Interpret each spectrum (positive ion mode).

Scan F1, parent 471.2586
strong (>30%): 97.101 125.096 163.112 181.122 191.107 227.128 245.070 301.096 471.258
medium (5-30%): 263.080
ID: Ion C24H39O9+, likely [M+H]+ of C24H38O9; structure open. Confidence 0.77. Eluted at 243 s.
Assigned peaks: 97.101 = C7H13+; 163.112 = C11H15O+; 181.122 = C11H17O2+; 191.107 = C12H15O2+; 227.128 = C12H19O4+; 471.258 = precursor

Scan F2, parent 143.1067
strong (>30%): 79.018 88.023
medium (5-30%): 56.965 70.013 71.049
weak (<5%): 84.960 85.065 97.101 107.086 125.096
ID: Ion C8H15O2+, likely [M+H]+ of C8H14O2; structure open. Some main peaks are unassigned, so the spectrum may be mixed. Eluted at 243 s.

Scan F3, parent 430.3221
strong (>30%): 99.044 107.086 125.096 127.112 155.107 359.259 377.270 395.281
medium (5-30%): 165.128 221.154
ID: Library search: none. Formula: undetermined. Fragments with one fitting formula: 127.112 C8H15O+, 107.086 C8H11+, 99.044 C5H7O2+. Eluted at 244 s.

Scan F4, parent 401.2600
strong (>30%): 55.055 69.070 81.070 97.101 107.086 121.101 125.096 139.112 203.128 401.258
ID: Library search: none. Formula: undetermined. Fragments with one fitting formula: 107.086 C8H11+, 97.101 C7H13+, 81.070 C6H9+, 69.070 C5H9+, 55.055 C4H7+. Eluted at 244 s.

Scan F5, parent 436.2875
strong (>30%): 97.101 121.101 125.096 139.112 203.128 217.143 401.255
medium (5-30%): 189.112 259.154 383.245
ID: Tentative composition C21H42NO8+. Eluted at 244 s.
Assigned peaks: 97.101 = C7H13+; 139.112 = C9H15O+; 189.112 = C9H17O4+; 203.128 = C10H19O4+; 217.143 = C11H21O4+; 259.154 = C13H23O5+ (C8H19NO3 lost); 383.245 = C21H35O6+ (2 H2O + NH3 lost); 401.255 = C21H37O7+ (H2O + NH3 lost)

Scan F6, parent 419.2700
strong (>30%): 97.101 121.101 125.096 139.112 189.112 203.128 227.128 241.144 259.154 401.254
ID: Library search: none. Formula: undetermined. Fragments with one fitting formula: 139.112 C9H15O+, 97.101 C7H13+. Eluted at 244 s.

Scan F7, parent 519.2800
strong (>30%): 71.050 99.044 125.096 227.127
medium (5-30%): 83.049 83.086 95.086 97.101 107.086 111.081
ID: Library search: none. Candidate ion formulas, none certain: C25H43O11+ (100% of fragment height). If C25H43O11+: peaks explained: 227.127 C12H19O4+, 111.081 C7H11O+, 107.086 C8H11+, 99.044 C5H7O2+, 97.101 C7H13+, 95.086 C7H11+, 83.086 C6H11+, 83.049 C5H7O+, 71.050 C4H7O+. Eluted at 245 s.

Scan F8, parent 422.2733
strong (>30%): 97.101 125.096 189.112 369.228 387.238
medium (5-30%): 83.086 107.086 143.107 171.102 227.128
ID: Ion C20H40NO8+, likely [M+NH4]+ of C20H36O8; structure open. This scan alone may not settle the call. Confidence 0.83. Eluted at 246 s.
Assigned peaks: 83.086 = C6H11+; 97.101 = C7H13+; 107.086 = C8H11+; 143.107 = C8H15O2+; 171.102 = C9H15O3+; 189.112 = C9H17O4+; 227.128 = C12H19O4+ (C8H21NO4 lost); 369.228 = C20H33O6+ (2 H2O + NH3 lost); 387.238 = C20H35O7+ (H2O + NH3 lost)

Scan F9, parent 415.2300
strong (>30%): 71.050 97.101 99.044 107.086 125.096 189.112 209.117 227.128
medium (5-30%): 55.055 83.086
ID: Tentative composition C21H35O8+. This scan alone may not settle the call. Confidence 0.87. Eluted at 246 s.
Assigned peaks: 55.055 = C4H7+; 71.050 = C4H7O+; 83.086 = C6H11+; 97.101 = C7H13+; 99.044 = C5H7O2+; 107.086 = C8H11+; 189.112 = C9H17O4+; 209.117 = C12H17O3+; 227.128 = C12H19O4+ (C9H16O4 lost)

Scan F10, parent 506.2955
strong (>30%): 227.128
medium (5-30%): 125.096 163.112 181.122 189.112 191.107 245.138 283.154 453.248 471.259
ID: Ion C24H44NO10+, likely [M+NH4]+ of C24H40O10; structure open. Confidence 0.88. Eluted at 247 s.
Assigned peaks: 163.112 = C11H15O+; 181.122 = C11H17O2+; 189.112 = C9H17O4+; 191.107 = C12H15O2+; 227.128 = C12H19O4+; 245.138 = C12H21O5+; 283.154 = C15H23O5+; 453.248 = C24H37O8+ (2 H2O + NH3 lost); 471.259 = C24H39O9+ (H2O + NH3 lost)

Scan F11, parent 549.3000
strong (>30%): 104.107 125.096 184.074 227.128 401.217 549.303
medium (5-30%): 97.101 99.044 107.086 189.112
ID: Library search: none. Candidate ion formulas, none certain: C29H45N2O6S+ (96% of fragment height). Fragments with one fitting formula: 107.086 C8H11+, 104.107 C5H14NO+, 97.101 C7H13+. Eluted at 247 s.

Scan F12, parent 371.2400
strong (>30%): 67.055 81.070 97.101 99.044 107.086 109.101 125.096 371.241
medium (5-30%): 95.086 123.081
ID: Ion C18H36NaO6+, likely [M+Na]+ of C18H36O6; structure open. Another ion of the same compound would help confirm this. Confidence 0.83. Eluted at 247 s.
Assigned peaks: 67.055 = C5H7+; 81.070 = C6H9+; 95.086 = C7H11+; 97.101 = C7H13+; 99.044 = C5H7O2+; 107.086 = C8H11+; 109.101 = C8H13+; 371.241 = precursor

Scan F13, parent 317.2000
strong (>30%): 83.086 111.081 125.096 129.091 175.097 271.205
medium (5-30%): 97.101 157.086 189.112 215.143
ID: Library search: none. Formula: undetermined. Fragments with one fitting formula: 111.081 C7H11O+, 97.101 C7H13+, 83.086 C6H11+. Eluted at 247 s.

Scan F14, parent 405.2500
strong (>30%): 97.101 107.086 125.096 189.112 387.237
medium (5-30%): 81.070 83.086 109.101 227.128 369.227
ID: Tentative composition C20H37O8+. Eluted at 247 s.
Assigned peaks: 81.070 = C6H9+; 83.086 = C6H11+; 97.101 = C7H13+; 107.086 = C8H11+; 109.101 = C8H13+; 189.112 = C9H17O4+; 227.128 = C12H19O4+ (C8H18O4 lost); 369.227 = C20H33O6+ (2 H2O lost); 387.237 = C20H35O7+ (H2O lost)

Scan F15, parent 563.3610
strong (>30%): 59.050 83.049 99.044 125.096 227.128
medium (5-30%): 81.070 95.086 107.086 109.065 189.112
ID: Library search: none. Candidate ion formulas, none certain: C32H51O8+ (100% of fragment height). Fragments with one fitting formula: 109.065 C7H9O+, 107.086 C8H11+, 95.086 C7H11+, 83.049 C5H7O+, 81.070 C6H9+, 59.050 C3H7O+. Eluted at 248 s.

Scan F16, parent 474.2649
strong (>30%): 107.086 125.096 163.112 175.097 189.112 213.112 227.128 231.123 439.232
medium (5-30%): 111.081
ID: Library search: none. Formula: undetermined. Fragments with one fitting formula: 107.086 C8H11+. Eluted at 248 s.

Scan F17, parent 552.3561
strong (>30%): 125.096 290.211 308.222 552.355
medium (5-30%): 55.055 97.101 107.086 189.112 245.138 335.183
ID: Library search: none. Formula: undetermined. Fragments with one fitting formula: 107.086 C8H11+, 97.101 C7H13+, 55.055 C4H7+. Eluted at 248 s.

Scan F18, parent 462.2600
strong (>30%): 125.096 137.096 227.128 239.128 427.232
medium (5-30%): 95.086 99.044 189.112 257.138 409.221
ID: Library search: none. Candidate ion formulas, none certain: C24H36N3O6+ (94% of fragment height). Fragments with one fitting formula: 137.096 C9H13O+, 99.044 C5H7O2+, 95.086 C7H11+. Eluted at 249 s.

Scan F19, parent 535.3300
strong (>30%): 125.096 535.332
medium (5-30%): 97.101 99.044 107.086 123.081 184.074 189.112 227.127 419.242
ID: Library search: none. Formula: undetermined. Fragments with one fitting formula: 107.086 C8H11+, 99.044 C5H7O2+, 97.101 C7H13+. Eluted at 249 s.

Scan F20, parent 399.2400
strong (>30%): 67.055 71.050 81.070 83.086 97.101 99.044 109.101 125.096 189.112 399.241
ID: Ion C21H35O7+, likely [M+H]+ of C21H34O7; structure open. Confidence 0.84. Eluted at 249 s.
Assigned peaks: 67.055 = C5H7+; 71.050 = C4H7O+; 81.070 = C6H9+; 83.086 = C6H11+; 97.101 = C7H13+; 99.044 = C5H7O2+; 109.101 = C8H13+; 189.112 = C9H17O4+; 399.241 = precursor

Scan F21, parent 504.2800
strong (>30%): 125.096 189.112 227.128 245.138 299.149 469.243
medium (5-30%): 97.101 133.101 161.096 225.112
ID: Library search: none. Candidate ion formulas, none certain: C24H42NO10+ (100% of fragment height). If right, neutral C24H38O10, [M+NH4]+. If C24H42NO10+: fragment formulas: 469.243 C24H37O9+, 299.149 C15H23O6+, 245.138 C12H21O5+, 227.128 C12H19O4+, 225.112 C12H17O4+, 189.112 C9H17O4+, 161.096 C11H13O+, 133.101 C10H13+, 97.101 C7H13+. Mass differences fit H2O + NH3 to 469.243. Eluted at 250 s.

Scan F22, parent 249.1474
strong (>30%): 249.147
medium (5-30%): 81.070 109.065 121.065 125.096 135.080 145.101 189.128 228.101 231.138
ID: Ion C15H21O3+, likely [M+H]+ of C15H20O3; structure open. This scan alone may not settle the call. Confidence 0.80. Eluted at 250 s.
Assigned peaks: 81.070 = C6H9+ (C9H12O3 lost); 109.065 = C7H9O+ (C8H12O2 lost); 121.065 = C8H9O+ (C7H12O2 lost); 145.101 = C11H13+ (C4H8O3 lost); 189.128 = C13H17O+ (C2H4O2 lost); 231.138 = C15H19O2+ (H2O lost); 249.147 = precursor

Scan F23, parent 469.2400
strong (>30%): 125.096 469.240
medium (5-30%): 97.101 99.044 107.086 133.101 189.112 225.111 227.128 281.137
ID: Tentative composition C22H38NaO9+. Eluted at 250 s.
Assigned peaks: 97.101 = C7H13+; 99.044 = C5H7O2+; 107.086 = C8H11+; 133.101 = C10H13+; 189.112 = C9H17O4+; 225.111 = C10H18NaO4+; 227.128 = C12H19O4+; 281.137 = C13H22NaO5+ (C9H16O4 lost); 469.240 = precursor

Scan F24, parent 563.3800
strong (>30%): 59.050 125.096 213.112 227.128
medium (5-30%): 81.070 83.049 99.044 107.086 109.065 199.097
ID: Tentatively PPG (9), CC(O)COC(C)COC(C)COC(C)COC(C)COC(C)COC(C)COC(C)COC(C)CO (C27H56O10, [M+Na]+). Another ion of the same compound would help confirm this. Confidence 0.65. Eluted at 251 s.
Assigned peaks: 59.050 = C3H7O+; 81.070 = C6H9+; 83.049 = C5H7O+; 99.044 = C5H7O2+; 107.086 = C8H11+; 109.065 = C7H9O+; 199.097 = C10H15O4+; 213.112 = C11H17O4+; 227.128 = C12H19O4+

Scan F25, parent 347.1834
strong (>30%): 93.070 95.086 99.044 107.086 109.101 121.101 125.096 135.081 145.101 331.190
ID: Tentative composition C18H28NaO5+. Another ion of the same compound would help confirm this. Confidence 0.85. Eluted at 252 s.
Assigned peaks: 93.070 = C7H9+; 95.086 = C7H11+; 99.044 = C5H7O2+; 107.086 = C8H11+; 109.101 = C8H13+; 145.101 = C11H13+

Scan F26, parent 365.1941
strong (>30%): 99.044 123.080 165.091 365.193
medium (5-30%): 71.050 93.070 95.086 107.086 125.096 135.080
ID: Ion C18H30NaO6+, likely [M+Na]+ of C18H30O6; structure open. Another ion of the same compound would help confirm this. Confidence 0.75. Eluted at 253 s.
Assigned peaks: 71.050 = C4H7O+; 93.070 = C7H9+; 95.086 = C7H11+; 99.044 = C5H7O2+; 107.086 = C8H11+; 165.091 = C10H13O2+; 365.193 = precursor

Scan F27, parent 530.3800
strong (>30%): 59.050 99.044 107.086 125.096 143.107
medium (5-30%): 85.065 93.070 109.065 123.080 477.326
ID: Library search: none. Candidate ion formulas, none certain: C27H52N3O7+ (95% of fragment height). Fragments with one fitting formula: 143.107 C8H15O2+, 109.065 C7H9O+, 107.086 C8H11+, 99.044 C5H7O2+, 93.070 C7H9+, 85.065 C5H9O+, 59.050 C3H7O+. Eluted at 253 s.

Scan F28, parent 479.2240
strong (>30%): 125.096 479.220
medium (5-30%): 81.070 83.049 93.070 95.086 99.044 107.086 109.065 127.112
ID: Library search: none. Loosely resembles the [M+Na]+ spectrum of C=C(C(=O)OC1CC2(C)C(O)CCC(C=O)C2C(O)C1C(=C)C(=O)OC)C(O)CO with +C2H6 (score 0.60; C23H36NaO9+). Formula: undetermined. Fragments with one fitting formula: 127.112 C8H15O+, 107.086 C8H11+, 99.044 C5H7O2+, 95.086 C7H11+, 93.070 C7H9+, 83.049 C5H7O+, 81.070 C6H9+. Eluted at 254 s.

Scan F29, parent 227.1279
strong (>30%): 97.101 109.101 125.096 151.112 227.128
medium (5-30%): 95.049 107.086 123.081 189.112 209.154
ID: Ion C12H19O4+, likely [M+H]+ of C12H18O4; structure open. Confidence 0.74. Eluted at 254 s.
Assigned peaks: 95.049 = C6H7O+ (C6H12O3 lost); 97.101 = C7H13+ (C5H6O4 lost); 107.086 = C8H11+ (C4H8O4 lost); 109.101 = C8H13+ (C4H6O4 lost); 151.112 = C10H15O+ (C2H4O3 lost); 189.112 = C9H17O4+ (C3H2 lost); 227.128 = precursor

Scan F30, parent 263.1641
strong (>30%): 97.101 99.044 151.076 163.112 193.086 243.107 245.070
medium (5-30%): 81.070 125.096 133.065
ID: Ion formula C16H23O3+; adduct and structure open. Confidence 1.00. Eluted at 254 s.
Assigned peaks: 81.070 = C6H9+ (C10H14O3 lost); 97.101 = C7H13+ (C9H10O3 lost); 99.044 = C5H7O2+ (C11H16O lost); 133.065 = C9H9O+ (C7H14O2 lost); 151.076 = C9H11O2+ (C7H12O lost); 163.112 = C11H15O+ (C5H8O2 lost); 193.086 = C11H13O3+ (C5H10 lost)

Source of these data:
Sample origin: Homo sapiens
Acquired on: Q Exactive
Preparation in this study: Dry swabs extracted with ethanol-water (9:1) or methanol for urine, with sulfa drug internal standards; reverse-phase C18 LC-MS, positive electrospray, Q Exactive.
Extract: ethanol-water (9:1)
Method: C18 positive ESI, Q Exactive
Material: oral cavity
Clinical group: healthy
Project: Amerindians UrbanizationGradient
Accession: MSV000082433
